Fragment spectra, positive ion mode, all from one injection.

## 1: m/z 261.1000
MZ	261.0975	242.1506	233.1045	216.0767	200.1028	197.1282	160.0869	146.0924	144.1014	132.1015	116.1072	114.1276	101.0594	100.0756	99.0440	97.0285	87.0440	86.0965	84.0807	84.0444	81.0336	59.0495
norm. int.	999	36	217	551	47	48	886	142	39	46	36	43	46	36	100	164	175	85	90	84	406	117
Precursor loses CO to 233.1045. By mass alone: 160.0869 C9H10N3+, 146.0924 C5H12N3O2+, 132.1015 C6H14NO2+, 101.0594 C5H9O2+, 99.0440 C5H7O2+, 97.0285 C5H5O2+, 87.0440 C4H7O2+, 86.0965 C5H12N+, 84.0807 C5H10N+, 84.0444 C4H6NO+, 81.0336 C5H5O+, 59.0495 C3H7O+. No confident formula. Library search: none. Retention 35 s.

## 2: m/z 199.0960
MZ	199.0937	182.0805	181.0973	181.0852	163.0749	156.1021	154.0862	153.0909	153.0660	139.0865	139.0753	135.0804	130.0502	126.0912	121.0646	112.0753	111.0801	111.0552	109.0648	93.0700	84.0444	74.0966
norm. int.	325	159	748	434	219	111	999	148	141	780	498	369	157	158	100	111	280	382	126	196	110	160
C10H15O4+; most likely C10H14O4 as [M+H]+. No structure assigned. Much of the strong signal is not assigned to this ion. Retention 35 s.

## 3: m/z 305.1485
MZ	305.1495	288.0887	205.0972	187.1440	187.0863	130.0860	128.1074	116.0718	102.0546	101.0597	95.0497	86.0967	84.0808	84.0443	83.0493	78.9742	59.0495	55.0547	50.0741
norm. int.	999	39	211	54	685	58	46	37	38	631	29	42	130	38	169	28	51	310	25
Best ion formula, uncertain: C16H21N2O4+. Estimated probability 0.82. Retention 36 s.
Annotated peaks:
- 305.1495 precursor
- 205.0972 C11H13N2O2+
- 187.0863 C11H11N2O+
- 130.0860 C6H12NO2+
- 128.1074 C7H14NO+
- 102.0546 C4H8NO2+
- 101.0597 C5H9O2+
- 95.0497 C6H7O+
- 86.0967 C5H12N+
- 84.0808 C5H10N+
- 84.0443 C4H6NO+
- 83.0493 C5H7O+
- 59.0495 C3H7O+
- 55.0547 C4H7+

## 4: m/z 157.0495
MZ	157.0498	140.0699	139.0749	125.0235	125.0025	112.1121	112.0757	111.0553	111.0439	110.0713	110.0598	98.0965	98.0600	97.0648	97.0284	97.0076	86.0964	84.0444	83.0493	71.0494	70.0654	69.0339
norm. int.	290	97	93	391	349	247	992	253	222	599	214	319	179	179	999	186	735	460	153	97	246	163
Precursor loses CH4O to 125.0235, CH2O2 to 111.0439, C2H4O2 to 97.0284, C2H2O3 to 83.0493. By mass alone: 125.0235 C6H5O3+, 111.0553 C5H7N2O+, 111.0439 C6H7O2+, 97.0648 C6H9O+, 97.0284 C5H5O2+, 84.0444 C4H6NO+, 83.0493 C5H7O+, 71.0494 C4H7O+, 69.0339 C4H5O+. No confident formula. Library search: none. Retention 36 s.

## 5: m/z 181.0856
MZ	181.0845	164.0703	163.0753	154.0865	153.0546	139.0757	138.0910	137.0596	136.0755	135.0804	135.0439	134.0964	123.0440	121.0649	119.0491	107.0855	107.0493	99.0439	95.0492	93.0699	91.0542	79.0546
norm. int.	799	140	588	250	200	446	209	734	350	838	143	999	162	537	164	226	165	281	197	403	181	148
Precursor loses H2O to 163.0753, C2H2O to 139.0757, CH2O2 to 135.0804, C2H4O2 to 121.0649. By mass alone: 153.0546 C8H9O3+, 139.0757 C8H11O2+, 136.0755 C8H10NO+, 135.0804 C9H11O+, 123.0440 C7H7O2+, 121.0649 C8H9O+, 107.0855 C8H11+, 107.0493 C7H7O+, 99.0439 C5H7O2+, 95.0492 C6H7O+, 93.0699 C7H9+, 91.0542 C7H7+, 79.0546 C6H7+. No confident formula. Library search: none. Retention 37 s.

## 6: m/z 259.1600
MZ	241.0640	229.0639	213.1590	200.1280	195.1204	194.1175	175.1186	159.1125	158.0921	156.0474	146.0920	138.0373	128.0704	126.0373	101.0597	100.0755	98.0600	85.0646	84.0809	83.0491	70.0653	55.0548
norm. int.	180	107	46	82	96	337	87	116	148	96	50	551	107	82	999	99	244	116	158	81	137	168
By mass alone: 100.0755 C5H10NO+, 98.0600 C5H8NO+, 84.0809 C5H10N+, 70.0653 C4H8N+, 55.0548 C4H7+. No confident formula. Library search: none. Retention 37 s.

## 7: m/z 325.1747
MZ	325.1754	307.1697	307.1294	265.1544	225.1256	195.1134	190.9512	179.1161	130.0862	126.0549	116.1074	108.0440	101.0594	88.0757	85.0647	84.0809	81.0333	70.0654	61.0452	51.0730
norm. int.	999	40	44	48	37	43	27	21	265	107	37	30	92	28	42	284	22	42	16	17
Best ion formula, uncertain: C16H25N2O5+. Estimated probability 0.86. Retention 39 s.
Annotated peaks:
- 325.1754 precursor
- 265.1544 C14H21N2O3+ (C2H4O2 lost)
- 195.1134 C10H15N2O2+
- 130.0862 C6H12NO2+
- 126.0549 C6H8NO2+
- 116.1074 C6H14NO+
- 108.0440 C6H6NO+
- 101.0594 C5H9O2+
- 88.0757 C4H10NO+
- 85.0647 C5H9O+
- 84.0809 C5H10N+
- 81.0333 C5H5O+
- 70.0654 C4H8N+

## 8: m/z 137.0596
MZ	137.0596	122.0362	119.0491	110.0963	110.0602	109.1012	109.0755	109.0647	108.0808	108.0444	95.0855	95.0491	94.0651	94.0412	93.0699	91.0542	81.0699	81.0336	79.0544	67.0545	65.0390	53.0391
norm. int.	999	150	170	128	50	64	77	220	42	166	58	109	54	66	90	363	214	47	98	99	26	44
C8H9O2+; most likely C8H8O2 as [M+H]+. No structure assigned. Estimated probability 0.78. Retention 39 s.
Annotated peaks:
- 137.0596 precursor
- 122.0362 C7H6O2+•
- 119.0491 C8H7O+ (H2O lost)
- 109.0647 C7H9O+ (CO lost)
- 95.0491 C6H7O+ (C2H2O lost)
- 94.0412 C6H6O+•
- 93.0699 C7H9+ (CO2 lost)
- 91.0542 C7H7+ (CH2O2 lost)
- 81.0699 C6H9+ (C2O2 lost)
- 81.0336 C5H5O+ (C3H4O lost)
- 79.0544 C6H7+ (C2H2O2 lost)
- 67.0545 C5H7+ (C3H2O2 lost)
- 65.0390 C5H5+ (C3H4O2 lost)
- 53.0391 C4H5+ (C4H4O2 lost)
Structure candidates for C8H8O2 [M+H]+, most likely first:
- 4-ethylcyclohexa-3,5-diene-1,2-dione, CCC1=CC(=O)C(=O)C=C1: 5%
- 3-ethylcyclohexa-3,5-diene-1,2-dione, CCC1=CC=CC(=O)C1=O: 5%
- 2,6-Dimethylbenzoquinone, CC1=CC(=O)C=C(C)C1=O: 4%
- something else: 86%

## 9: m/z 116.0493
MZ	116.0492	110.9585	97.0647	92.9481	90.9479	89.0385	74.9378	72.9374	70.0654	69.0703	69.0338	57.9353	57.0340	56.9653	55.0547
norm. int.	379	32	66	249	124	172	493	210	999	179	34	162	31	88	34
The ion is C8H6N+. This ion alone may not settle the call. Much of the strong signal is not assigned to this ion. Retention 40 s.

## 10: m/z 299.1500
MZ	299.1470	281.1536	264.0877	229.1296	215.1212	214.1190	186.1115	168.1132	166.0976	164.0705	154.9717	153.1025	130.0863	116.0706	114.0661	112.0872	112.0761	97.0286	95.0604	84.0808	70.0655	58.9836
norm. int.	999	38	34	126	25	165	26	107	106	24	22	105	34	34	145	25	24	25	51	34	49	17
By mass alone: 166.0976 C8H12N3O+, 153.1025 C8H13N2O+, 130.0863 C6H12NO2+, 116.0706 C5H10NO2+, 114.0661 C4H8N3O+, 112.0872 C5H10N3+, 112.0761 C6H10NO+, 97.0286 C5H5O2+, 95.0604 C5H7N2+, 84.0808 C5H10N+, 70.0655 C4H8N+. No confident formula. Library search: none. Retention 41 s.

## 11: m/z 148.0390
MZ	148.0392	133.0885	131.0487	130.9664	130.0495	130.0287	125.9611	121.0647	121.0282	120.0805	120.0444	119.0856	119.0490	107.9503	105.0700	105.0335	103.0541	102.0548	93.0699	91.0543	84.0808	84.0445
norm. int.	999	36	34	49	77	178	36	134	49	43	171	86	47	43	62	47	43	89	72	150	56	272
C8H6NO2+; most likely C8H5NO2 as [M+H]+. No structure assigned. Retention 42 s.

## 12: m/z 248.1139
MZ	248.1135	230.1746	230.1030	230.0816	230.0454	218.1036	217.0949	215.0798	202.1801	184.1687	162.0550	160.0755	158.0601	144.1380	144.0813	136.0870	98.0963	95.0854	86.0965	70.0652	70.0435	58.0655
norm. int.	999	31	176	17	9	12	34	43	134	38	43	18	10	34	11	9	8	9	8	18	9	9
Best ion formula, uncertain: C11H14N5O2+. Estimated probability 0.59. Retention 43 s.
Annotated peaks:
- 248.1135 precursor
- 230.1030 C11H12N5O+ (H2O lost)
- 218.1036 C10H12N5O+ (CH2O lost)
- 217.0949 C10H11N5O+•
- 215.0798 C10H9N5O+•
- 162.0550 C9H8NO2+ (C2H6N4 lost)
- 136.0870 C7H10N3+
- 95.0854 C7H11+
- 70.0652 C4H8N+
- 58.0655 C3H8N+
Structure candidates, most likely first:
- Galidesivir, N=c1[nH]cnc2c(C3NC(CO)C(O)C3O)c[nH]c12 as [M+H-H2O]+: 7%
- CC(CO)C1=CN1c1nc2[nH]cnc2c(=O)n1C as [M+H]+ (in silico): 5%
- something else: 88%

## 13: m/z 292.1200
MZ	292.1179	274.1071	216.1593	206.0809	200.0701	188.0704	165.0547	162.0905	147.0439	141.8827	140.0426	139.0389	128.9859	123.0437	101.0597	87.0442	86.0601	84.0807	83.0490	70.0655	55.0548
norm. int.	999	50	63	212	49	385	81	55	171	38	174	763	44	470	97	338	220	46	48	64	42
By mass alone: 101.0597 C5H9O2+, 87.0442 C4H7O2+, 86.0601 C4H8NO+, 84.0807 C5H10N+, 83.0490 C5H7O+, 70.0655 C4H8N+, 55.0548 C4H7+. Candidate ion formulas, none certain: C12H22NO5S+ (80% of fragment height). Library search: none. Retention 43 s.

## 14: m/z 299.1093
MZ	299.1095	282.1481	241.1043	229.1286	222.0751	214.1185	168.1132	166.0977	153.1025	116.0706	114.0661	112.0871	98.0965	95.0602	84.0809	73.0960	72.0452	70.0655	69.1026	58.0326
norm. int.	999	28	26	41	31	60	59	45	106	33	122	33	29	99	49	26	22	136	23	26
By mass alone: 114.0661 C4H8N3O+, 112.0871 C5H10N3+, 98.0965 C6H12N+, 95.0602 C5H7N2+, 84.0809 C5H10N+, 70.0655 C4H8N+. Candidate ion formulas, none certain: C10H15N6O5+ (70% of fragment height). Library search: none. Retention 44 s.

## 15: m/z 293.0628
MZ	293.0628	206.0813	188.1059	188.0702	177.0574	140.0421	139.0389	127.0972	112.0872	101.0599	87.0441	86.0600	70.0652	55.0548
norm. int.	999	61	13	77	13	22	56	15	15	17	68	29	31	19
By mass alone: 139.0389 C7H7O3+, 127.0972 C5H11N4+, 112.0872 C5H10N3+, 101.0599 C5H9O2+, 87.0441 C4H7O2+, 86.0600 C4H8NO+, 70.0652 C4H8N+, 55.0548 C4H7+. No confident formula. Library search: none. Retention 45 s.

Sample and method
Species: Homo sapiens
Mass spectrometer: Q Exactive
Sample: treatment: sleep restriction/sleep loss; time: visit 2; material: stool; extract: ethanol-water (9:1); method: C18 reverse phase, positive mode, Q Exactive
Title: ONR Primary - Stool
